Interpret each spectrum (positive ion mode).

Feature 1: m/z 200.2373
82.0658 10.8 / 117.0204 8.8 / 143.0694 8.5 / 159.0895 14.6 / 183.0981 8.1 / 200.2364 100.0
Tentative composition C13H30N+. Observed at 545 s.

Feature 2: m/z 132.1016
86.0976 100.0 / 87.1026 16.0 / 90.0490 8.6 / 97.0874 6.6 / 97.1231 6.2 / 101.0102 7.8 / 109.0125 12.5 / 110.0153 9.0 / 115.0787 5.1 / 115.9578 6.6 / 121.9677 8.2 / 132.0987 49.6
Ion formula C6H14NO2+; adduct and structure open. A better scan would help confirm this. Observed at 548 s.

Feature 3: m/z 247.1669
80.9471 53.9 / 83.0598 10.2 <C4H7N2+ loss of C8H12N4> / 124.0876 100.0 <C6H10N3+ loss of C6H9N3> / 125.0711 12.1 / 133.0919 5.6 / 146.0812 5.0 / 148.0941 4.3 / 149.0891 7.7 / 151.0849 12.4 <C6H9N5+•> / 162.0870 6.5 / 165.0880 7.7 <C6H9N6+ loss of C6H10> / 181.0826 5.9 / 181.0947 6.2 / 181.9660 5.9 / 186.1019 5.9 <C11H12N3+ loss of CH7N3> / 189.1170 5.9 / 191.0953 6.8 / 206.0559 7.1 / 228.0767 10.5 / 229.1596 5.9 / 247.1651 6.2 <C12H19N6+ precursor>
Ion formula C12H19N6+; adduct and structure open. A better scan would help confirm this. Observed at 554 s.

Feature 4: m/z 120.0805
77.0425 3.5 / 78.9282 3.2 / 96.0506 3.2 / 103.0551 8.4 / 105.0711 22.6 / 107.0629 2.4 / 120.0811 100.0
Ion formula C8H10N+; adduct and structure open. A better scan would help confirm this. Observed at 568 s.

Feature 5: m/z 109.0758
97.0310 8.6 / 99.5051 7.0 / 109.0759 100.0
Tentative composition C6H9N2+. A better scan would help confirm this. Observed at 570 s.

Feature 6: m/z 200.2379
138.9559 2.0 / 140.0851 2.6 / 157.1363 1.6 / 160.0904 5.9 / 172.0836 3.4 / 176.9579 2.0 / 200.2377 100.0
Tentative composition C13H30N+. Observed at 577 s.

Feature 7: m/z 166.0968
80.9464 11.1 / 83.0113 4.0 / 84.0466 8.4 / 107.0447 4.6 / 107.0617 4.3 / 120.0783 32.7 / 123.0936 4.0 / 124.0550 4.3 / 124.0871 91.6 <C6H10N3+ loss of C2H2O> / 125.0847 13.5 / 126.0770 6.8 / 166.0982 100.0 <C8H12N3O+ precursor>
Ion C8H12N3O+, likely [M+H]+ of C8H11N3O; structure open. A better scan would help confirm this. Observed at 585 s.
Ranked candidates for C8H11N3O [M+H]+: N-(2,5-dimethylpyrimidin-4-yl)acetamide, CC(=O)Nc1nc(C)ncc1C (in silico): 7% | CC(=O)Nc1cnc(C)nc1C (in silico): 3% | CC(=O)Nc1nc(C)cnc1C (in silico): 3% | not listed: 87%

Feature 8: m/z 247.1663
80.9480 9.5 / 83.0569 15.2 / 107.9690 4.8 / 121.0656 6.4 / 124.0863 100.0 <C6H10N3+ loss of C6H9N3> / 125.0727 4.8 / 144.0764 6.4 / 148.0814 7.4 / 159.0643 4.5 / 164.9582 4.8 / 165.1140 14.0 <C8H13N4+ loss of C4H6N2> / 189.0222 6.7 / 190.1123 5.9 / 202.0927 5.5 / 205.1089 4.5 / 206.1352 9.5 / 247.1686 18.3 <C12H19N6+ precursor>
Tentative composition C12H19N6+. A better scan would help confirm this. Observed at 587 s.

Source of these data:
Organism or sample type: Escherichia coli
Instrument: maXis 4G
Preparation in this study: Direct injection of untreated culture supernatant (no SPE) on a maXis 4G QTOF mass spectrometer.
Sample metadata: extract: untreated, no SPE; material: culture supernatant; setting: American Gut bloom isolates; method: direct injection, maXis 4G
Title: AMG Bloom Attack untreated supernatant
Keywords: bloom, bacteria, cultures
Accession: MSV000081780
